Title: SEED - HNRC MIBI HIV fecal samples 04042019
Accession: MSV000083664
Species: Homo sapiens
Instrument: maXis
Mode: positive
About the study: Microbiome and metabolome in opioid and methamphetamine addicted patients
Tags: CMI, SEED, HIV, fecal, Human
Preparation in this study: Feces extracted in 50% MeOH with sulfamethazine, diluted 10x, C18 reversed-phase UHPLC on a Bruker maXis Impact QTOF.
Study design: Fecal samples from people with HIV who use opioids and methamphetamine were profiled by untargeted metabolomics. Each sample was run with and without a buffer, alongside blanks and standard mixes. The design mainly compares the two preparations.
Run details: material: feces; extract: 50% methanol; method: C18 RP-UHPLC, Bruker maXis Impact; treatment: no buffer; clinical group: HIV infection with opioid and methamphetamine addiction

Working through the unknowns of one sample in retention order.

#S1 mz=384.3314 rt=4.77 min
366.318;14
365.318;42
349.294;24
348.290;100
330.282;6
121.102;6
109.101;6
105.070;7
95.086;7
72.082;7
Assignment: Low-mass fragments fit 121.102 C9H13+, 109.101 C8H13+, 105.070 C8H9+, 95.086 C7H11+, 72.082 C4H10N+.

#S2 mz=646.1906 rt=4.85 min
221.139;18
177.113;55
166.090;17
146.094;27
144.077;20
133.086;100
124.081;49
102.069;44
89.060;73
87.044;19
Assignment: Low-mass fragments fit 89.060 C4H9O2+, 87.044 C4H7O2+. Possible markers: 89.060 (polyethylene glycol unit).

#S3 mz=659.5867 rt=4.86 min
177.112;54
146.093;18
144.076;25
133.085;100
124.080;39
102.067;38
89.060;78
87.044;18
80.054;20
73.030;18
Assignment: Low-mass fragments fit 89.060 C4H9O2+, 87.044 C4H7O2+, 73.030 C3H5O2+. Possible markers: 89.060 (polyethylene glycol unit).

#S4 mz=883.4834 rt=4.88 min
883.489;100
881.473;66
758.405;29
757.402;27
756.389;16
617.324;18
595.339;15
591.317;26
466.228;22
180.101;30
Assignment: No annotation.

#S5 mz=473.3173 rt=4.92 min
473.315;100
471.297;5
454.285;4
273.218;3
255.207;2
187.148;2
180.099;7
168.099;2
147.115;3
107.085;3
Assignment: Low-mass fragments fit 107.085 C8H11+.

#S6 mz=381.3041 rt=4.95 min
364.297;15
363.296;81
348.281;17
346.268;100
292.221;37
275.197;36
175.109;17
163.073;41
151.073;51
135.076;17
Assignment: Mass differences fit H2O + NH3 to 346.268.

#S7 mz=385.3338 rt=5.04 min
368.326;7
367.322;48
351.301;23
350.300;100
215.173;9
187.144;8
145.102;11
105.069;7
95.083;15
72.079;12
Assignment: Mass differences fit H2O to 367.322. Low-mass fragments fit 145.102 C11H13+.

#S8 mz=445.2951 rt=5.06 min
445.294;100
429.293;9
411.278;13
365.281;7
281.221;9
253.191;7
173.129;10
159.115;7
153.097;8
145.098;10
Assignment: Not annotated.

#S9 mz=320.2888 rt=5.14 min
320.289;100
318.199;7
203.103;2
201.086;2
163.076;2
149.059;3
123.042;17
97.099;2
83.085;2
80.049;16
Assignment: Low-mass fragments fit 83.085 C6H11+, 80.049 C5H6N+.

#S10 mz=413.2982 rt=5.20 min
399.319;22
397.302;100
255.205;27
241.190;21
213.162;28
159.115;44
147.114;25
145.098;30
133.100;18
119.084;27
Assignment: Unassigned.

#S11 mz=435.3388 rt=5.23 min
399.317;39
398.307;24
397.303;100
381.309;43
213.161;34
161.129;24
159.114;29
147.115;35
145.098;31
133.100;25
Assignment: Mass differences fit 2 H2O to 399.317, 3 H2O to 381.309.

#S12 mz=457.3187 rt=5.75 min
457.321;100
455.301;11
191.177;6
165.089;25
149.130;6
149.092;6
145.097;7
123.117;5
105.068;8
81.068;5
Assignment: Low-mass fragments fit 149.092 C5H13N2O3+, 145.097 C6H13N2O2+, 123.117 C9H15+.

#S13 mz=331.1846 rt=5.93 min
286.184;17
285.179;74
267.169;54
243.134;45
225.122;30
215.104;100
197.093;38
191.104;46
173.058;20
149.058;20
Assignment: Mass differences fit CH2O2 to 285.179, CH2O2 + H2O to 267.169.

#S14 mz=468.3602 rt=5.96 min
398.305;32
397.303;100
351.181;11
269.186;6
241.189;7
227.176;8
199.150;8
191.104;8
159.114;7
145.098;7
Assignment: Low-mass fragments fit 145.098 C6H13N2O2+.

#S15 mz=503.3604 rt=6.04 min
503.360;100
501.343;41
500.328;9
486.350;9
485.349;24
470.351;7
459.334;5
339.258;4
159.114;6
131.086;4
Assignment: Mass differences fit H2O to 485.349. Low-mass fragments fit 159.114 C7H15N2O2+, 131.086 C10H11+. Formula candidates: C28H47N4O4+ (score 0.36, explains 69%).

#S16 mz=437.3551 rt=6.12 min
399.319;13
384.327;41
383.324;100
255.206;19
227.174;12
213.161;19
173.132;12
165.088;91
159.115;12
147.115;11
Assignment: Mass differences fit 3 H2O to 383.324.

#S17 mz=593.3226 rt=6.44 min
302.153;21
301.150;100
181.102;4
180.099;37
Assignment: Formula candidates: C25H55O11P2+ (score 0.16, explains 100%).

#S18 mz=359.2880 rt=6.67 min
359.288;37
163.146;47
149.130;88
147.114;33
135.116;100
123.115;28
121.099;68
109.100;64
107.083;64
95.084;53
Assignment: Unassigned.

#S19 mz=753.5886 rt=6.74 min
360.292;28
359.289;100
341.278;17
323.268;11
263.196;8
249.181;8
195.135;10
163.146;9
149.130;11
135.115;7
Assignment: Formula candidates: C41H83N2NaO6P+ (score 0.12, explains 100%).

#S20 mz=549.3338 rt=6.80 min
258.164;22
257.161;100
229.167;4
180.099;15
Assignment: Formula candidates: C25H49N4O7S+ (score 0.16, explains 100%).

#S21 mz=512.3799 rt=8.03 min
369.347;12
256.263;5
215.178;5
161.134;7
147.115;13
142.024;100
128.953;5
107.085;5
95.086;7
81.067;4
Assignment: Low-mass fragments fit 161.134 C12H17+, 95.086 C7H11+.

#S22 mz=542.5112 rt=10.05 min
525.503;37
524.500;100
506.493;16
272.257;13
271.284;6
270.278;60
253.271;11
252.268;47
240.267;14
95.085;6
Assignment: Mass differences fit H2O to 524.500. Low-mass fragments fit 95.085 C7H11+.
